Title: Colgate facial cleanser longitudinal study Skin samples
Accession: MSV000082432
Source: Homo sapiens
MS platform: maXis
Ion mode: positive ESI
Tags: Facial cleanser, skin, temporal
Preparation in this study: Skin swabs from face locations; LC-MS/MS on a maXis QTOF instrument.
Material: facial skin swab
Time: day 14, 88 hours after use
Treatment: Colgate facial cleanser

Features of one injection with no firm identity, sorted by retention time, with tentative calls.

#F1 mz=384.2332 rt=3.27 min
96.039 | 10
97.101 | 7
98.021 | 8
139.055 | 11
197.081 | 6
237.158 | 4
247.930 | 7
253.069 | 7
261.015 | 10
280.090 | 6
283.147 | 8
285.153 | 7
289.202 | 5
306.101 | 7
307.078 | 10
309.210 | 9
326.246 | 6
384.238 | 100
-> Composition C18H35NNaO6+; not identified further. This ion alone may not settle the call.

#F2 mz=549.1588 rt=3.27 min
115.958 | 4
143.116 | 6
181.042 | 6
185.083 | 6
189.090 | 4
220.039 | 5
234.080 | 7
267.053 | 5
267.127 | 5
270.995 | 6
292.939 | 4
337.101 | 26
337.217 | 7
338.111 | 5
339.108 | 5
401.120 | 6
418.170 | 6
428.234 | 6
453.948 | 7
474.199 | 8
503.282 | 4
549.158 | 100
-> Tentative composition C24H30NaO13+. A better scan would help confirm this.

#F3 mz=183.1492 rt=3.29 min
107.056 | 8
123.078 | 10
131.976 | 5
137.097 | 9 C9H13O+ (CH6N2 lost)
156.070 | 5
156.138 | 56 C9H18NO+ (HCN lost)
157.064 | 2
158.136 | 7
159.965 | 11
170.057 | 7
177.978 | 5
183.149 | 100 C10H19N2O+ (precursor)
-> C10H19N2O+; most likely C10H18N2O as [M+H]+. No structure assigned.

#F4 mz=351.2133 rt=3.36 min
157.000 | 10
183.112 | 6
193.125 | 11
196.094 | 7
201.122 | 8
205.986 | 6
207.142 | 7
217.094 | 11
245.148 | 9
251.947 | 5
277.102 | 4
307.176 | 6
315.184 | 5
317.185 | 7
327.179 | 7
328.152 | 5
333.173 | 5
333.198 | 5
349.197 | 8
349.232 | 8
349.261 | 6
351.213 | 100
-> Tentative composition C20H31O5+. A better scan would help confirm this.

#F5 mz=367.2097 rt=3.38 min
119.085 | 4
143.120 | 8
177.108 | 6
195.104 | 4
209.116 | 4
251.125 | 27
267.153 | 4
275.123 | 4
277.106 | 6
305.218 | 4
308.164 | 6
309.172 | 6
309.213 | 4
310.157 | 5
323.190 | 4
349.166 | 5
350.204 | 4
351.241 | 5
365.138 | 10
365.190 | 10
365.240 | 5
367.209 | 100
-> Tentative composition C18H32NaO6+. A better scan would help confirm this.

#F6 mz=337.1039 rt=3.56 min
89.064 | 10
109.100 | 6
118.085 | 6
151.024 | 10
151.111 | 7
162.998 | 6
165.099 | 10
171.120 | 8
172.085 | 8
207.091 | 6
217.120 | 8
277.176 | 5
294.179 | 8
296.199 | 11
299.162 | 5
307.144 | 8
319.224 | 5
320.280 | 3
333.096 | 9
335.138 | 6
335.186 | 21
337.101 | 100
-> Composition C18H18NaO5+; not identified further. This ion alone may not settle the call.

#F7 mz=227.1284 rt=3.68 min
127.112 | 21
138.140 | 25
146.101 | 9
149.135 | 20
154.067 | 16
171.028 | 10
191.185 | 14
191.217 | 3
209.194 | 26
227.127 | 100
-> Composition C12H19O4+; not identified further. A better scan would help confirm this.

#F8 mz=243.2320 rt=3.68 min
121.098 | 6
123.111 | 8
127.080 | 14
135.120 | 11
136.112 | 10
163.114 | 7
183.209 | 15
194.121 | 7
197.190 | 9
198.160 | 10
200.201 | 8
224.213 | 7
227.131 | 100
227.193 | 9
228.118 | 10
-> Tentative composition C15H31O2+. A better scan would help confirm this. Some main peaks are unassigned, so the spectrum may be mixed.

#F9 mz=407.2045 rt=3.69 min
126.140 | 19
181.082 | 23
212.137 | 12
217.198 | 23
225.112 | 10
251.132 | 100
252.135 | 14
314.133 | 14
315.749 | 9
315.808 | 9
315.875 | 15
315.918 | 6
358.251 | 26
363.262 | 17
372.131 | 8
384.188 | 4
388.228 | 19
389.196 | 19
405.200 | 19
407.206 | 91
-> Tentative composition C22H31O7+. A better scan would help confirm this. Some main peaks are unassigned, so the spectrum may be mixed.

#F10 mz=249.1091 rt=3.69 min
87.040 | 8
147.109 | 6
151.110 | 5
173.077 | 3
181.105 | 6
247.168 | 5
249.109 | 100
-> Tentative composition C12H18NaO4+. A better scan would help confirm this.

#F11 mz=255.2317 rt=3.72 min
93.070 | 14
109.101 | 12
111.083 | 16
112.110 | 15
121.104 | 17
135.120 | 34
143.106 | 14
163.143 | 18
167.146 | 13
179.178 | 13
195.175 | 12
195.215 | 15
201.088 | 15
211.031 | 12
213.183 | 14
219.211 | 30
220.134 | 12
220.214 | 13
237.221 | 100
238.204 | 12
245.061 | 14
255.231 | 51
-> C16H31O2+; most likely C16H30O2 as [M+H]+. No structure assigned.

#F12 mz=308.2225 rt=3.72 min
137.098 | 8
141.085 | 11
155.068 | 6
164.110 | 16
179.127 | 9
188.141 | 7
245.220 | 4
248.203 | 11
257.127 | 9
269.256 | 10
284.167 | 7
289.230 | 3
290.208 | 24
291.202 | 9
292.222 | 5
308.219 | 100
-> Composition C18H30NO3+; not identified further. A better scan would help confirm this.

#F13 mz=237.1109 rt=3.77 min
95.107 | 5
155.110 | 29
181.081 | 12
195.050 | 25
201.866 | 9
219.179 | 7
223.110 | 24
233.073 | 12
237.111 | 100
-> Tentative composition C13H17O4+. A better scan would help confirm this.

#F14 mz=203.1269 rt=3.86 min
83.086 | 8 C6H11+
121.064 | 10 C8H9O+ (C2H10O3 lost)
125.096 | 14 C8H13O+ (C2H6O3 lost)
131.971 | 7
153.090 | 11 C9H13O2+ (CH6O2 lost)
169.089 | 7
176.142 | 9
203.129 | 100 C10H19O4+ (precursor)
-> Tentative composition C10H19O4+.
Possible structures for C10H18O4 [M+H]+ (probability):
  COC(=O)CCCCCCCC(=O)O 0.26
  something else 0.74

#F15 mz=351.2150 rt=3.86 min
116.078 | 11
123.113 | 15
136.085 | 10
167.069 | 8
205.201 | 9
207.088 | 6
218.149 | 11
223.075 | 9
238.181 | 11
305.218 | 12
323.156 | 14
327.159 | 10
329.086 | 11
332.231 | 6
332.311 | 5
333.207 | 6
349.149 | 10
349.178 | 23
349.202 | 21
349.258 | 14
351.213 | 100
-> Tentative composition C20H31O5+. A better scan would help confirm this.

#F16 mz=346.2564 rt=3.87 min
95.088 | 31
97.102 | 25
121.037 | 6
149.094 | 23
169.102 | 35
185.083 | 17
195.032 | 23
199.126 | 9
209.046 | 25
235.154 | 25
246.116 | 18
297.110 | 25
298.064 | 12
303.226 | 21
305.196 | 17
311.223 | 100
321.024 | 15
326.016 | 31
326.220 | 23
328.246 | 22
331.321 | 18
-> Composition C18H36NO5+; not identified further. A better scan would help confirm this. Some main peaks are unassigned, so the spectrum may be mixed.

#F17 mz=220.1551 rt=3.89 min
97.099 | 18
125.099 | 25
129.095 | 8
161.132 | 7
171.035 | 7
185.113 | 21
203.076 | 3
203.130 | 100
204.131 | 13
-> Composition C10H22NO4+; not identified further. A better scan would help confirm this.

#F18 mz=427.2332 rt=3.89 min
99.045 | 8 C5H7O2+
107.086 | 8 C8H11+
114.111 | 12
173.079 | 8
219.009 | 8 C5H8NaO8+
221.091 | 2
225.109 | 100 C10H18NaO4+
225.147 | 4
226.120 | 13
253.117 | 6
263.201 | 9 C17H27O2+
365.434 | 6
367.181 | 7
371.079 | 4
383.058 | 6
425.133 | 6
425.247 | 10
-> Tentative composition C20H36NaO8+. A better scan would help confirm this.

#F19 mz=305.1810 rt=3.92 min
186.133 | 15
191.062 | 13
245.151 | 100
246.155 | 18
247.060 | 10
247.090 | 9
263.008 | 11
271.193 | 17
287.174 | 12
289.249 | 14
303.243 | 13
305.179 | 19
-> Tentative formulas, best first: C12H25N4O5+, score 0.10. Neutral losses: H2S to 271.193.

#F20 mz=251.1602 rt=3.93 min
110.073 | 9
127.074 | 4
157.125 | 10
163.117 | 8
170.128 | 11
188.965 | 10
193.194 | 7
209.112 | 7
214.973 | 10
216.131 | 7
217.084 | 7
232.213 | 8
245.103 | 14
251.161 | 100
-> Tentative composition C13H24NaO3+. A better scan would help confirm this.

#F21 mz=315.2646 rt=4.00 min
132.101 | 1
149.060 | 3
150.061 | 2
212.201 | 100 C13H26NO+
213.204 | 13
214.210 | 1
313.163 | 2
315.266 | 20 C17H35N2O3+ (precursor)
-> [M+H]+ of C17H34N2O3; best candidate, uncertain: 2-[3-(decanoylamino)propyl-dimethylazaniumyl]acetate, CCCCCCCCCC(=O)NCCC[N+](C)(C)CC(=O)[O-].
Possible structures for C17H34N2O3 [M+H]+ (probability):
  2-[3-(decanoylamino)propyl-dimethylazaniumyl]acetate, CCCCCCCCCC(=O)NCCC[N+](C)(C)CC(=O)[O-] 0.68
  something else 0.32

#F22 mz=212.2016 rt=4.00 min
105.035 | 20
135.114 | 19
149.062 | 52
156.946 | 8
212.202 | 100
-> Tentative composition C13H26NO+. A better scan would help confirm this.
